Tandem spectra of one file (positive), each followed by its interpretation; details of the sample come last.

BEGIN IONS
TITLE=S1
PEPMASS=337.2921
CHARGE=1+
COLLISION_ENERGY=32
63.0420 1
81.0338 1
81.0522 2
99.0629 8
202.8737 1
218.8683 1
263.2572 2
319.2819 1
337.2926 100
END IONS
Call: Precursor loses H2O to 319.2819. By mass alone: 81.0338 C5H5O+. No formula scored well. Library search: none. Retention 971 s.

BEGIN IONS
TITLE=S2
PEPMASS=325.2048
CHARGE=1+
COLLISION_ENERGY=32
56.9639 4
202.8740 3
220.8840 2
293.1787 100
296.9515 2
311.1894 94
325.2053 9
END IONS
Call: Precursor loses CH4O to 293.1787. Candidate ion formulas, none certain: C15H33O5S+, score 0.65. If right, neutral C15H32O5S, [M+H]+. Under C15H33O5S+: fragments: 311.1894 C14H31O5S+, 293.1787 C14H29O4S+. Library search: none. Retention 968 s.

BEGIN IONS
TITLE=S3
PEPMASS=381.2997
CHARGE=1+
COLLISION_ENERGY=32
67.0544 22 C5H7+
79.0544 10 C6H7+
81.0700 32 C6H9+
83.0856 8 C6H11+
93.0699 22 C7H9+
95.0855 38 C7H11+
105.0699 10 C8H9+
107.0858 22 C8H11+
109.1014 24 C8H13+
119.0860 8 C9H11+
121.1013 24 C9H13+
123.1167 9 C9H15+
131.0859 16 C10H11+
133.1013 8 C10H13+
135.1173 16 C10H15+
145.1013 14 C11H13+
149.1328 11 C11H17+
159.1165 8 C12H15+
163.1488 11 C12H19+
173.1328 12 C13H17+
177.1633 13 C13H21+
187.1477 12 C14H19+
189.1638 8 C14H21+
191.1804 13 C14H23+
201.1639 8 C15H21+
271.2423 30 C20H31+
289.2526 100 C20H33O+ (loss of C3H8O3)
381.2979 43 C23H41O4+ precursor
END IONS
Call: Ion C23H41O4+, likely [M+H]+ of C23H40O4; structure open. Likely class: Glycerolipids. Retention 972 s.

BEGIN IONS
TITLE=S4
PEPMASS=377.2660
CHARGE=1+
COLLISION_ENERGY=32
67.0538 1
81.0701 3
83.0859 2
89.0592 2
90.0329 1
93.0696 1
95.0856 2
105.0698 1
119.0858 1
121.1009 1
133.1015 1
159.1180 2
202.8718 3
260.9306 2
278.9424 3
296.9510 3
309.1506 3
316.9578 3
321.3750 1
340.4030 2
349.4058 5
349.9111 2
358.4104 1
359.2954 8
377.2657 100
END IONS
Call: Ion formula C21H38NaO4+; adduct and structure open. This ion alone may not settle the call. Retention 968 s.

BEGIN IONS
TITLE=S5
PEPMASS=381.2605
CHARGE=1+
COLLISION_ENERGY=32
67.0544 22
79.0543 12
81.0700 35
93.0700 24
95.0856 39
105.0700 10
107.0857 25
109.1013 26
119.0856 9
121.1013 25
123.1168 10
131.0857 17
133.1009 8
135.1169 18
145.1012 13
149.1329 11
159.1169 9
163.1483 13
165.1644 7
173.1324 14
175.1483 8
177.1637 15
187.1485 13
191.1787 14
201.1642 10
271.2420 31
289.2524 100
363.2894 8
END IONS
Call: By mass alone: 173.1324 C13H17+, 165.1644 C12H21+, 163.1483 C12H19+, 159.1169 C12H15+, 149.1329 C11H17+, 145.1012 C11H13+, 135.1169 C10H15+, 133.1009 C10H13+, 131.0857 C10H11+, 123.1168 C9H15+, 121.1013 C9H13+, 119.0856 C9H11+, 109.1013 C8H13+, 107.0857 C8H11+, 105.0700 C8H9+, 95.0856 C7H11+, 93.0700 C7H9+, 81.0700 C6H9+, 79.0543 C6H7+, 67.0544 C5H7+. No formula scored well. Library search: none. The spectrum may be mixed. Retention 972 s.

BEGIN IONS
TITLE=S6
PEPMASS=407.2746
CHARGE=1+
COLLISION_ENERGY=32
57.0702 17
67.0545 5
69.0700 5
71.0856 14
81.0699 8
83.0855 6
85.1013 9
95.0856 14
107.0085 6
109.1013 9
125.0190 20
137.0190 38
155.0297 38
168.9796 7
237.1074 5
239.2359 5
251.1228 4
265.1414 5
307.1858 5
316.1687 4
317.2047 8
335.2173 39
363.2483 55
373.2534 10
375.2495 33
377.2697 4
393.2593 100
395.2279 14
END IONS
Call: Precursor loses CH4O to 375.2495. Candidate ion formulas, none certain: C19H39N2O7+, score 0.58. If right, neutral C19H38N2O7, [M+H]+. Under C19H39N2O7+: fragments: 393.2593 C18H37N2O7+, 375.2495 C18H35N2O6+, 363.2483 C17H35N2O6+, 335.2173 C15H31N2O6+, 307.1858 C13H27N2O6+, 237.1074 C8H17N2O6+, 155.0297 C2H7N2O6+, 137.0190 C2H5N2O5+, 109.1013 C8H13+, 95.0856 C7H11+, 85.1013 C6H13+, 83.0855 C6H11+, 81.0699 C6H9+, 71.0856 C5H11+, 69.0700 C5H9+, 67.0545 C5H7+, 57.0702 C4H9+. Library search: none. Retention 971 s.

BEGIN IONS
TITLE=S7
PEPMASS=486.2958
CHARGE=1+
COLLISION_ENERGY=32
80.9479 7
120.9668 4
145.9977 5 C2H6NNaO3P+
146.9815 8 C2H5NaO4P+
176.9924 29 C3H7NaO5P+
195.0031 4 C3H9NaO6P+
341.3046 4
363.2891 3
425.2418 10 C21H39NaO5P+ (loss of C2H7NO)
443.2535 100 C21H41NaO6P+ (loss of C2H5N)
486.2966 33 C23H46NNaO6P+ precursor
END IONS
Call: Likely the lipid LPE O-18:2 (C23H46NO6P, [M+Na]+). Retention 968 s.

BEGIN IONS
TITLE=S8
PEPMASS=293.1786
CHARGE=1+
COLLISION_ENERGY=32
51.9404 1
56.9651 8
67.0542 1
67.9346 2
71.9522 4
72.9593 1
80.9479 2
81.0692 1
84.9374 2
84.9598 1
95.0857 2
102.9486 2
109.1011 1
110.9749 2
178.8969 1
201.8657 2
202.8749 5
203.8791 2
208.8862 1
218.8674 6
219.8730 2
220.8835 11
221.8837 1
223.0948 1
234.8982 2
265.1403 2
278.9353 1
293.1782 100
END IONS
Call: By mass alone: 109.1011 C8H13+, 95.0857 C7H11+, 67.0542 C5H7+. No formula scored well. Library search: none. Retention 968 s.

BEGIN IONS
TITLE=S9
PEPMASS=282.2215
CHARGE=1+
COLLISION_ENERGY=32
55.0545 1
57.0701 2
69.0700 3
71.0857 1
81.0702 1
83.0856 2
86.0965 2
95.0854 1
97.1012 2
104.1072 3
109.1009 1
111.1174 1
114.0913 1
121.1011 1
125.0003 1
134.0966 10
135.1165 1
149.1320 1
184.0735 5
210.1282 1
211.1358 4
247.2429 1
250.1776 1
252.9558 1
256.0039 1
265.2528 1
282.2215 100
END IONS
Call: By mass alone: 149.1320 C11H17+, 135.1165 C10H15+, 134.0966 C9H12N+, 121.1011 C9H13+, 111.1174 C8H15+, 109.1009 C8H13+, 104.1072 C5H14NO+, 97.1012 C7H13+, 95.0854 C7H11+, 86.0965 C5H12N+, 83.0856 C6H11+, 81.0702 C6H9+, 71.0857 C5H11+, 69.0700 C5H9+, 57.0701 C4H9+, 55.0545 C4H7+. Possible markers: 104.1072 (choline). No formula scored well. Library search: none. The spectrum may be mixed. Retention 969 s.

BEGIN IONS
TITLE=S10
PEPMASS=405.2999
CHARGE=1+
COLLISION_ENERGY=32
67.0543 8 C5H7+
81.0700 11 C6H9+
91.0545 7 C7H7+
93.0700 8 C7H9+
95.0856 12 C7H11+
105.0698 8 C8H9+
107.0858 8 C8H11+
109.1013 8 C8H13+
117.0697 7 C9H9+
119.0857 12 C9H11+
121.1012 12 C9H13+
131.0858 15 C10H11+
133.1012 15 C10H13+
135.1171 9 C10H15+
145.1014 15 C11H13+
147.1169 11 C11H15+
159.1170 13 C12H15+
161.1328 12 C12H17+
173.1326 11 C13H17+
175.1478 10 C13H19+
187.1481 11 C14H19+
189.1641 7 C14H21+
201.1641 12 C15H21+
203.1806 7 C15H23+
215.1794 11 C16H23+
295.2432 11 C22H31+
313.2527 50 C22H33O+ (loss of C3H8O3)
405.3006 100 C25H41O4+ precursor
END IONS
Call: Ion C25H41O4+, likely [M+H]+ of C25H40O4; structure open. Likely class: Glycerolipids. Retention 968 s.

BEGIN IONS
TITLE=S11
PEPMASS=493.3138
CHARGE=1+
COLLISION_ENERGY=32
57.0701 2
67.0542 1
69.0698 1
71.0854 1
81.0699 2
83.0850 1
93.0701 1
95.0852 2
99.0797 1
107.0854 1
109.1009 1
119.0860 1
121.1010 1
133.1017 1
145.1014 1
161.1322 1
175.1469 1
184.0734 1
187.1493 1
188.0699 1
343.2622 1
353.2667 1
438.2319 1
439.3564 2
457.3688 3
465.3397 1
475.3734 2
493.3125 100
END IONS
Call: By mass alone: 161.1322 C12H17+, 145.1014 C11H13+, 133.1017 C10H13+, 121.1010 C9H13+, 119.0860 C9H11+, 109.1009 C8H13+, 107.0854 C8H11+, 95.0852 C7H11+, 93.0701 C7H9+, 81.0699 C6H9+, 71.0854 C5H11+, 69.0698 C5H9+, 67.0542 C5H7+, 57.0701 C4H9+. No formula scored well. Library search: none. Retention 970 s.

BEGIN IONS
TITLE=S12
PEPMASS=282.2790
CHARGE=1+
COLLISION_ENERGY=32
55.0546 13 C4H7+
57.0701 19 C4H9+
69.0700 31 C5H9+
71.0857 11 C5H11+
81.0698 14 C6H9+
83.0855 31 C6H11+
95.0855 19 C7H11+
97.0652 9 C6H9O+
97.1013 35 C7H13+
100.0759 11 C5H10NO+
107.0859 8 C8H11+
109.1013 13 C8H13+
111.0803 10 C7H11O+
111.1171 17 C8H15+
114.0914 15 C6H12NO+
121.1009 13 C9H13+
123.1167 7 C9H15+
125.0968 7 C8H13O+
128.1074 9 C7H14NO+
134.0966 52
135.1171 18 C10H15+
149.1330 15 C11H17+
163.1481 8
184.0740 9
211.1358 17
247.2424 32 C18H31+ (loss of H2O + NH3)
265.2529 29 C18H33O+ (loss of NH3)
282.2821 100 C18H36NO+ precursor
END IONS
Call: Ion formula C18H36NO+; adduct and structure open. Likely class: Fatty Acyls. The spectrum may be mixed. Retention 970 s.

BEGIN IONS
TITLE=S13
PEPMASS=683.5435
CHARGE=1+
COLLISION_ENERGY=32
353.2662 100 C19H38NaO4+
END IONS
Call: Tentative composition C38H76NaO8+. A better scan would help confirm this. Retention 971 s.

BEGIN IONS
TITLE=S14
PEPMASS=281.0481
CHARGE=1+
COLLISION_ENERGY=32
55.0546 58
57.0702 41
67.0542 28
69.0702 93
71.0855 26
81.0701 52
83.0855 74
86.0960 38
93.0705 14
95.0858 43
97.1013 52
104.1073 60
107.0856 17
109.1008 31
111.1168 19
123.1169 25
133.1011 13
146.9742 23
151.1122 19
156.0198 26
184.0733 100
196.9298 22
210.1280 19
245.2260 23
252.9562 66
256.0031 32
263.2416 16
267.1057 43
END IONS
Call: Reads as inorganic or metal-containing ion. A better scan would help confirm this. The spectrum may be mixed. Retention 970 s.

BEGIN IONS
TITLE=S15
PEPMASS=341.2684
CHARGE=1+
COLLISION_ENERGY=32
53.0024 1
55.0545 2 C4H7+
57.0339 4 C3H5O+
57.0702 25 C4H9+
67.0544 5 C5H7+
69.0702 4 C5H9+
71.0857 21 C5H11+
81.0700 9 C6H9+
83.0857 8 C6H11+
85.0285 16 C4H5O2+
85.0639 1
85.1013 15 C6H13+
89.0592 1
95.0857 17 C7H11+
97.1015 5 C7H13+
99.1164 1
109.1014 9 C8H13+
111.1164 1 C8H15+
123.1169 4 C9H15+
137.1332 2 C10H17+
151.1479 1
239.2375 5 C16H31O+
257.2458 2
307.1426 1
309.1521 2
327.1696 1
341.2683 100 C20H37O4+ precursor
END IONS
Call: Tentative composition C20H37O4+. The call may need more than this one scan. Retention 971 s.

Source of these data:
Source: Homo sapiens
MS platform: Thermo Q Exactive HF-X Orbitrap
Study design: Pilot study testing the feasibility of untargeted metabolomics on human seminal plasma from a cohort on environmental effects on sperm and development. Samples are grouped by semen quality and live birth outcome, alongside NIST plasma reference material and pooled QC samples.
Run details: material: NIST SRM 1950 blood plasma; run type: standard; chromatography: Reversed phase; Acquity UPLC HSS T3 C18 (100 x 2.1mm, 1.8um)
Dataset: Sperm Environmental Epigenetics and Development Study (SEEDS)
